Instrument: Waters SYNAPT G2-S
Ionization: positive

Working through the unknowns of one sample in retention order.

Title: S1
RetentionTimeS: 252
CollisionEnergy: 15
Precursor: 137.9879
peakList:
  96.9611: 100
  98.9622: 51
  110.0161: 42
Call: Likely inorganic or metal-containing ion. This scan alone may not settle the call. Confidence 0.78.

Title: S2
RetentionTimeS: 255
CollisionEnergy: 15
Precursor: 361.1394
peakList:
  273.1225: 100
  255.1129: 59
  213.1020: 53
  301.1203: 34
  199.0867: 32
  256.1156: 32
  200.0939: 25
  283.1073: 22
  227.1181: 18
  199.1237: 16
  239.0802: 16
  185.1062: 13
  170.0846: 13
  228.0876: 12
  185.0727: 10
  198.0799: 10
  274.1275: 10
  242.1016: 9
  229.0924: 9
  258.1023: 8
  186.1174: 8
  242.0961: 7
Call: Likely formula C18H20N2O6 ([M+H]+, ion C18H21N2O6+). This scan alone may not settle the call. Confidence 0.89.
Fragment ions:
- 301.1203 C16H17N2O4+ loss of C2H4O2
- 283.1073 C16H15N2O3+ loss of C2H6O3
- 273.1225 C15H17N2O3+ loss of C3H4O3
- 255.1129 C15H15N2O2+
- 242.1016 C11H16NO5+
- 239.0802 C14H11N2O2+
- 228.0876 C10H14NO5+
- 227.1181 C14H15N2O+
- 213.1020 C13H13N2O+
- 200.0939 C12H12N2O+•
- 199.1237 C13H15N2+
- 199.0867 C12H11N2O+
- 198.0799 C12H10N2O+•
- 170.0846 C11H10N2+•
Possible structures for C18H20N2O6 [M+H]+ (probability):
- CC1=C(CCC(=O)O)C(=Cc2[nH]c(C=O)c(C)c2CCC(=O)O)NC1=O (in silico) 8%
- Cc1c(-c2[nH]c(C=O)c(CCC(=O)O)c2C)[nH]c(C=O)c1CCC(=O)O (in silico) 3%
- Cc1c(C=O)[nH]c(-c2[nH]c(C=O)c(C)c2CCC(=O)O)c1CCC(=O)O (in silico) 3%
- none of these 86%

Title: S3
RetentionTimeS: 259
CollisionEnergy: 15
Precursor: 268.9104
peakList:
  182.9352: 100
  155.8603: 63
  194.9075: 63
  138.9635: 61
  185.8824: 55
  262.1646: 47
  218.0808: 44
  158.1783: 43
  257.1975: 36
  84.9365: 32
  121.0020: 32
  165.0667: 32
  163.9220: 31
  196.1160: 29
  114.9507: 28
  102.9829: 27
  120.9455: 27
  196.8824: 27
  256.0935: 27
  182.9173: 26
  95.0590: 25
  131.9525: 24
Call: Not annotated.

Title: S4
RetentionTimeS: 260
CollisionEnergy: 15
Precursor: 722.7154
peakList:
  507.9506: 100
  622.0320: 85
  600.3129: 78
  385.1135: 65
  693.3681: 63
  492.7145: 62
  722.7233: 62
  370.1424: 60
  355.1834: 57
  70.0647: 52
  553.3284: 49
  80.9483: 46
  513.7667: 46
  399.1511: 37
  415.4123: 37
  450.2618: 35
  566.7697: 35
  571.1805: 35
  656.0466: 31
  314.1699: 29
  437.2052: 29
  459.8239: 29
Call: No annotation. The spectrum may be mixed.

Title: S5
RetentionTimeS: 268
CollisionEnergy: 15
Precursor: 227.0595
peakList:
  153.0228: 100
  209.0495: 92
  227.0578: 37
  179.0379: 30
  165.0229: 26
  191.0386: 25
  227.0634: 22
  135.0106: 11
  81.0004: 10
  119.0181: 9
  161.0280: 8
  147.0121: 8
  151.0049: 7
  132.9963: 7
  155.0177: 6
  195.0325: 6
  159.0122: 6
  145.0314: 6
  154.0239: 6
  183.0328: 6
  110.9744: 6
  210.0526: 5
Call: Best ion formula, uncertain: C8H11N4O2S+. This scan alone may not settle the call. Confidence 0.70.
Fragment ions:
- 227.0578 C8H11N4O2S+ (precursor)
- 209.0495 C8H9N4OS+ loss of H2O
- 195.0325 C7H7N4OS+ loss of CH4O
- 191.0386 C8H7N4S+ loss of 2 H2O
- 183.0328 C6H7N4OS+ loss of C2H4O
- 179.0379 C7H7N4S+ loss of CH4O2
- 165.0229 C6H5N4S+ loss of C2H6O2
- 153.0228 C5H5N4S+ loss of C3H6O2
- 145.0314 C6H9O2S+ loss of C2H2N4
- 81.0004 CH5O2S+
Possible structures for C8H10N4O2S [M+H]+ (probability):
- OCC(O)CSc1ncnc2[nH]cnc12 28%
- none of these 72%

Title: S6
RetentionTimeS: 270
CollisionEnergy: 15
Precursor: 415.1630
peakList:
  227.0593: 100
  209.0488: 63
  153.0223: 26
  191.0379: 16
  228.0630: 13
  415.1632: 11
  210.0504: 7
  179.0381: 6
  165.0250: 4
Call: Likely metal adduct ion. Confidence 0.53.

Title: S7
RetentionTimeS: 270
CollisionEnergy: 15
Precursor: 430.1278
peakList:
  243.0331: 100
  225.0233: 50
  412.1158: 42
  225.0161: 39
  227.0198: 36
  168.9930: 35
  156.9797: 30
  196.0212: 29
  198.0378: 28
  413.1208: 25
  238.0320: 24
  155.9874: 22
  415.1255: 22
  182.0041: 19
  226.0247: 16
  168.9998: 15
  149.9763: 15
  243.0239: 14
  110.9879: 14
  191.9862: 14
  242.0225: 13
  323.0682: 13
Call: Reads as iron adduct ion (FeC18H30O8+). This scan alone may not settle the call. Confidence 0.83.

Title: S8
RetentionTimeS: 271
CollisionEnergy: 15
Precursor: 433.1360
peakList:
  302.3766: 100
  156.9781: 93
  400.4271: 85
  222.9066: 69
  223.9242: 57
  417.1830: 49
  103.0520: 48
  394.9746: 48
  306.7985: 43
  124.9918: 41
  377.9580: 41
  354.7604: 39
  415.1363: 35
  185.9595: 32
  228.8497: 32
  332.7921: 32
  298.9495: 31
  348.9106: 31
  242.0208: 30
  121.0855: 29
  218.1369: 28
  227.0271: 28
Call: No annotation.

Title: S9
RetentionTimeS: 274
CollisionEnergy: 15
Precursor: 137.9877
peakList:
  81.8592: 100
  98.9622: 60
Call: Likely inorganic or metal-containing ion. This scan alone may not settle the call. Confidence 0.78.

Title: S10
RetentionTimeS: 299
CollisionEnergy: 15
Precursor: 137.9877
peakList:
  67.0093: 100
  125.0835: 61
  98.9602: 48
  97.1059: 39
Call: Likely inorganic or metal-containing ion. This scan alone may not settle the call. Confidence 0.78.

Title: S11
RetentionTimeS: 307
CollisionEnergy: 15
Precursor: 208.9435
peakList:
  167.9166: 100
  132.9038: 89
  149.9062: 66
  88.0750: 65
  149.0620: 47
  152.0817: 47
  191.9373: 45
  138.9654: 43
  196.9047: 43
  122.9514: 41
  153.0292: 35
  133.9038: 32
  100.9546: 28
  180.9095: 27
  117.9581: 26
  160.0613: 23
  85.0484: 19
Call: Likely inorganic or metal-containing ion. This scan alone may not settle the call. Confidence 0.78. The spectrum may be mixed.

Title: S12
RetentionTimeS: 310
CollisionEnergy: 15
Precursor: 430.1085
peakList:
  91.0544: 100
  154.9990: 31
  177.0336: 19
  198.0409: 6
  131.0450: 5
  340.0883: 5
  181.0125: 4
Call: Ranked ion formulas (unconfirmed): C17H24N3O6S2+ (score 0.32, explains 84%).

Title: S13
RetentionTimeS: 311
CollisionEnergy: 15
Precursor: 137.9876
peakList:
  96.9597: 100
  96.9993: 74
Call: Likely inorganic or metal-containing ion. This scan alone may not settle the call. Confidence 0.78.

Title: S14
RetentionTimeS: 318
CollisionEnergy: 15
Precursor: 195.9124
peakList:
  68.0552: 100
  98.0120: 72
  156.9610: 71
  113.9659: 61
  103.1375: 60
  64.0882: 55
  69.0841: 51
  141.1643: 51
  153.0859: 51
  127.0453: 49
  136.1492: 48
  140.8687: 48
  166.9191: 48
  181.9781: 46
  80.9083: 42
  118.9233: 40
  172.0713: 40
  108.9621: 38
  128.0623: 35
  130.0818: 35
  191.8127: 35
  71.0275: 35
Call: Likely inorganic or metal-containing ion. This scan alone may not settle the call. Confidence 0.78.

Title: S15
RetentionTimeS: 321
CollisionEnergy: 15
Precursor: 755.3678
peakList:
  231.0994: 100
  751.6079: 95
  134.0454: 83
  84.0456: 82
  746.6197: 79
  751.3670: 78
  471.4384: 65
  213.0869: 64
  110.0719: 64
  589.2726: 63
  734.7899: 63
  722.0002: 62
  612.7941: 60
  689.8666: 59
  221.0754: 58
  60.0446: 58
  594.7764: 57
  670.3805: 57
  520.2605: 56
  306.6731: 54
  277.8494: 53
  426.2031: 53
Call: Likely multiply charged ion. This ion alone may not settle the call. Confidence 0.90. The spectrum may be mixed.

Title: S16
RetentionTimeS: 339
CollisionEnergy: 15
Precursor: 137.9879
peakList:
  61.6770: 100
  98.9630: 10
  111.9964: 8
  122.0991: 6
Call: Likely inorganic or metal-containing ion. This scan alone may not settle the call. Confidence 0.78.

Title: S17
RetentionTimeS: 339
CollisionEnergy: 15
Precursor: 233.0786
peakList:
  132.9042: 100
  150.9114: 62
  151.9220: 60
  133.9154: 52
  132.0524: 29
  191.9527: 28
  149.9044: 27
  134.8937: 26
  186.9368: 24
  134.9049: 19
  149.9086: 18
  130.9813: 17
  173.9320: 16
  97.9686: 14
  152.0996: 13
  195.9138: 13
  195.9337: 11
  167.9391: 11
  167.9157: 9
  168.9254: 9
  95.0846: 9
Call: Likely inorganic or metal-containing ion. This scan alone may not settle the call. Confidence 0.78.

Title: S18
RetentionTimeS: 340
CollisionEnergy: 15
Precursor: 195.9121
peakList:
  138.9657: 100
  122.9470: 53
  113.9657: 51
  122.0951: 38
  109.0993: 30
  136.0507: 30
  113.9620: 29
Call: Likely inorganic or metal-containing ion. This scan alone may not settle the call. Confidence 0.78.

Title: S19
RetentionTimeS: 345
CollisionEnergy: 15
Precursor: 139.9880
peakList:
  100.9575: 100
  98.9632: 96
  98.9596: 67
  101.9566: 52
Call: Likely inorganic or metal-containing ion. This scan alone may not settle the call. Confidence 0.69.

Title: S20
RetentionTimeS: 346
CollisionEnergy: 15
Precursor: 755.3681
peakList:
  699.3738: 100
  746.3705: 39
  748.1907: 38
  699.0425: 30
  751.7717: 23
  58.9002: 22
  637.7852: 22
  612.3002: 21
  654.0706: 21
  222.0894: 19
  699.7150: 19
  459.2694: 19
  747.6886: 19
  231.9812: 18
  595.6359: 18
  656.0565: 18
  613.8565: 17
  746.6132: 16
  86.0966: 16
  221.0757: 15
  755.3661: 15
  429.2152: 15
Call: Unknown. The spectrum may be mixed.

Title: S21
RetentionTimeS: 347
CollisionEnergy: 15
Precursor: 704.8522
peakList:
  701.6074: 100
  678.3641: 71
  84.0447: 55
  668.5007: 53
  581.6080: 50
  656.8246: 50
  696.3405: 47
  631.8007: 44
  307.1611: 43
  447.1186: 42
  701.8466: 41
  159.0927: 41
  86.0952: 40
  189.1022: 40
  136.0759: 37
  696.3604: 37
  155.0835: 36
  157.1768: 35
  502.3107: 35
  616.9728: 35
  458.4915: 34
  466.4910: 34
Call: Unassigned. The spectrum may be mixed.

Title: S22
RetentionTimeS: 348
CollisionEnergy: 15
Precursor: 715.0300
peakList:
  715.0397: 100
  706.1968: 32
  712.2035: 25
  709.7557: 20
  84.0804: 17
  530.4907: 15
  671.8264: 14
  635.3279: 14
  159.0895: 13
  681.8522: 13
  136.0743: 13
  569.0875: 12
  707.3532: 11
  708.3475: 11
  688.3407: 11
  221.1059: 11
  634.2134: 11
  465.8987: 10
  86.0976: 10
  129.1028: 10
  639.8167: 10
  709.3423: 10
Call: Unknown. The spectrum may be mixed.
